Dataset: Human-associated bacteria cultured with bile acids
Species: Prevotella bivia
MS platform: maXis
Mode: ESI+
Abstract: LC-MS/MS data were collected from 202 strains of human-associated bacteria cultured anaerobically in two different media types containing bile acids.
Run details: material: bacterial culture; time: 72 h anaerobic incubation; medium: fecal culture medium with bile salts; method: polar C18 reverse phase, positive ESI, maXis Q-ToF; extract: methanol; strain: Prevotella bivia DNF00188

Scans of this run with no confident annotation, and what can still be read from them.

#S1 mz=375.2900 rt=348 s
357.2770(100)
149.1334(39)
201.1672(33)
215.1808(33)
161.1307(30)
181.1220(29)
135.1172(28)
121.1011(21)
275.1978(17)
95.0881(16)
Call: The ion is C24H39O3+.

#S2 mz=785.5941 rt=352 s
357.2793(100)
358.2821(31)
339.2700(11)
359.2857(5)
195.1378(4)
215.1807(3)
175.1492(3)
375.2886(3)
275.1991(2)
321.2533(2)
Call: The ion is C48H81O8+. A better scan would help confirm this. Confidence 0.98.
Ranked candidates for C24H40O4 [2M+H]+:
- Hyodeoxycholic acid, CC(CCC(=O)O)C1CCC2C3CC(O)C4CC(O)CCC4(C)C3CCC12C: 0.30
- ChenoDeoxyCholic acid, CC(CCC(=O)O)C1CCC2C3C(O)CC4CC(O)CCC4(C)C3CCC12C: 0.11
- CC(CCC(=O)O)C1CCC2C3CCC4CC(O)CCC4(C)C3C(O)CC12C: 0.03
- none of these: 0.56

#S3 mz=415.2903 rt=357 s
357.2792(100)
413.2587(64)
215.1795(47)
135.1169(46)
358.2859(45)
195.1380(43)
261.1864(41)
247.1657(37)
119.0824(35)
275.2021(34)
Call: By mass alone: 135.1169 C10H15+.

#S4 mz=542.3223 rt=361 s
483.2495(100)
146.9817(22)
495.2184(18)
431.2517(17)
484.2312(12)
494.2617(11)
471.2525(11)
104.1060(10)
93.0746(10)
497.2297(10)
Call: Losses from the precursor: C3H9N to 483.2495. Best ion formula, uncertain: C26H50NNaO7P+. Likely class: Glycerophospholipids. Confidence 0.54.

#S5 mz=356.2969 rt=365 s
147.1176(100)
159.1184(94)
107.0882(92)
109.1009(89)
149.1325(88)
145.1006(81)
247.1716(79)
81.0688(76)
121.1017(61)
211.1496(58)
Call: Best ion formula, uncertain: C24H38NO+. A better scan would help confirm this.

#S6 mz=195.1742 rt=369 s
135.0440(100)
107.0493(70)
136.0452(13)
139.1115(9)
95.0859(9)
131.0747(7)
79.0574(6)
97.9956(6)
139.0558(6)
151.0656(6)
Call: Best ion formula, uncertain: C13H23O+. Much of the strong signal is not assigned to this ion.

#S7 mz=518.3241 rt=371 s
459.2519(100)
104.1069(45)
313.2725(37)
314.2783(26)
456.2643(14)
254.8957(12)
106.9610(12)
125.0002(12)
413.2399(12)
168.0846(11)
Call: Losses from the precursor: C3H9N to 459.2519. Best ion formula, uncertain: C24H50NNaO7P+.

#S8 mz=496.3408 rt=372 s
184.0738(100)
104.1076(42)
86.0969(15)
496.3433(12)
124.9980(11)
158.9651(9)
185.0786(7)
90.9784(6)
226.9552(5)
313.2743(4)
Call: The ion is C24H51NO7P+. A better scan would help confirm this. Confidence 0.97.

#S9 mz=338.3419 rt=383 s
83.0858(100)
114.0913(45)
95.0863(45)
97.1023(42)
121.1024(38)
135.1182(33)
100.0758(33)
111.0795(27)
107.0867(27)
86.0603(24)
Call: Tentatively the lipid FA 22:1 amide (C22H43NO, [M+H]+). Confidence 0.54.

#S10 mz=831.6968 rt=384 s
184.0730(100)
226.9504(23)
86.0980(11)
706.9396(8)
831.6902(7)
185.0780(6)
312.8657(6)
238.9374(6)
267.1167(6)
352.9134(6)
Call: Best ion formula, uncertain: C47H96N2O7P+.

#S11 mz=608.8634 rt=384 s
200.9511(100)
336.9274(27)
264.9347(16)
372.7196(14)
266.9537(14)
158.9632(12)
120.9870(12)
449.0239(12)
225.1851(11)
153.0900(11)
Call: Likely inorganic or metal-containing ion. Confidence 0.65.

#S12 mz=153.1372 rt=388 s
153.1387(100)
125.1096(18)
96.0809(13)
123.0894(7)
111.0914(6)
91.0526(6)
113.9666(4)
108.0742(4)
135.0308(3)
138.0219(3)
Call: By mass alone: 111.0914 C6H11N2+, 96.0809 C6H10N+.

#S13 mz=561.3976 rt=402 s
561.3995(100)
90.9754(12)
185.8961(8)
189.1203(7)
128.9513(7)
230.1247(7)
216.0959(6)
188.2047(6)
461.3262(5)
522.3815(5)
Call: Best ion formula, uncertain: C28H58NaO9+. A better scan would help confirm this.

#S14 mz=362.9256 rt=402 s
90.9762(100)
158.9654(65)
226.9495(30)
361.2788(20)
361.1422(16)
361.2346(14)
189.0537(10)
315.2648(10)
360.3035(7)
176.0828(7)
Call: Likely inorganic or metal-containing ion. Confidence 0.80.

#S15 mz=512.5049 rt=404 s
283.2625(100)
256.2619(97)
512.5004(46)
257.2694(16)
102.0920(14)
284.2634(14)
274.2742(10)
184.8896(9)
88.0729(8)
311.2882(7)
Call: The ion is C32H66NO3+. A better scan would help confirm this.
